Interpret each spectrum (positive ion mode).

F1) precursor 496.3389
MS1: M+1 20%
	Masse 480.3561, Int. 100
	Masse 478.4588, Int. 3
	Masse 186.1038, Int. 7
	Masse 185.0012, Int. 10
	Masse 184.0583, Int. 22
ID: Ion formula probably C24H51NO7P+. This scan alone may not settle the call. Much of the strong signal is not assigned to this ion. RT = 87.0 min Energy setting: 35.

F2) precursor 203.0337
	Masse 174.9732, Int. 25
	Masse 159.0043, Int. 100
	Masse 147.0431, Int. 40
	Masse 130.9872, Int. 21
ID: The ion is C11H7O4+. This scan alone may not settle the call. Much of the strong signal is not assigned to this ion. RT = 87.0 min Energy setting: 35.

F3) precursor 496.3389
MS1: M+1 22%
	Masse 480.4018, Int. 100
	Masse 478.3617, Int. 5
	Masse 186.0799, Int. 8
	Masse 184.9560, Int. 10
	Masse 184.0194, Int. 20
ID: Ion formula probably C24H51NO7P+. This scan alone may not settle the call. Much of the strong signal is not assigned to this ion. RT = 87.1 min Energy setting: 35.

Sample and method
Listed for the study as a whole: Petroselinum crispum, blank sample
Mass spectrometer: LTQ-FT (Thermo Fisher Scientific)
Sample metadata: cultivar: Paramount; treatment: greenhouse grown, 34S labeled; tissue: shoot; organism: Petroselinum crispum
Data set: LC-MS analysis of parsley
